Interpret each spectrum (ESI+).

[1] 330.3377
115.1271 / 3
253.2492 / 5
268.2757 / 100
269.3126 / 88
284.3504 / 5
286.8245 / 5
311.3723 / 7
Best ion formula, uncertain: C20H44NO2+. Elutes at 17.7 min.

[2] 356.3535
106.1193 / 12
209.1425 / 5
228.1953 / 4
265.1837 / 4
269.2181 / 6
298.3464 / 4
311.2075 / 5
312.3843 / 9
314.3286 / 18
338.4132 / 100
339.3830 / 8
Best ion formula, uncertain: C22H46NO2+. Much of the strong signal is not assigned to this ion. Elutes at 17.8 min.

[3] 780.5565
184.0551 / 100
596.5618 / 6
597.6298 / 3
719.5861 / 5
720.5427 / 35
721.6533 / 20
Best ion formula, uncertain: C44H79NO8P+. A better scan would help confirm this. Much of the strong signal is not assigned to this ion. Elutes at 17.7 min.

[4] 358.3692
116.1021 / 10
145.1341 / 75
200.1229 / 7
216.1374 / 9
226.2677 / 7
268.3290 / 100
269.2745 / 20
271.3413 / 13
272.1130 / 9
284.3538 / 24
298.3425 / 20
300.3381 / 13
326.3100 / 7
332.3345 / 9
Best ion formula, uncertain: C22H48NO2+. Much of the strong signal is not assigned to this ion. Elutes at 17.8 min.

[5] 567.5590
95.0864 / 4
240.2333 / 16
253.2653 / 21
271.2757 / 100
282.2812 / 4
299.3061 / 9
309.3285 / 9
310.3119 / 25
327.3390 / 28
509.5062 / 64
Tentative formulas, best first: C34H71N4O2+ (79% of fragment height). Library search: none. Elutes at 17.7 min.

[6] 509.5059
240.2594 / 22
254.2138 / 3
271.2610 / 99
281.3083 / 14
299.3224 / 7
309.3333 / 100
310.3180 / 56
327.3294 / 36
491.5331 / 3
Ion formula C32H65N2O2+; adduct and structure open. A better scan would help confirm this. Much of the strong signal is not assigned to this ion. Elutes at 17.7 min.

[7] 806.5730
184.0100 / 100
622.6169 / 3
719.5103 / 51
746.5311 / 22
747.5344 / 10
Best ion formula, uncertain: C46H81NO8P+. Elutes at 17.8 min.

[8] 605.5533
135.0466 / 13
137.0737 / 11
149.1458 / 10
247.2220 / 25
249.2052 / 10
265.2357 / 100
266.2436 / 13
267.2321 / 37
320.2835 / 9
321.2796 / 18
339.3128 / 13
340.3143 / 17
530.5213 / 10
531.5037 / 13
Ion formula C39H73O4+; adduct and structure open. A better scan would help confirm this. Much of the strong signal is not assigned to this ion. Elutes at 17.6 min.

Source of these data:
Organism or sample type: Homo sapiens
Mass spectrometer: LTQ Orbitrap Velos
Study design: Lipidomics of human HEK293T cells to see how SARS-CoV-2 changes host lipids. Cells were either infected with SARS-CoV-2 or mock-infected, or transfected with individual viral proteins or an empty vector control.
Strain: HEK293T
Material: cells
Time: 48 h
Study: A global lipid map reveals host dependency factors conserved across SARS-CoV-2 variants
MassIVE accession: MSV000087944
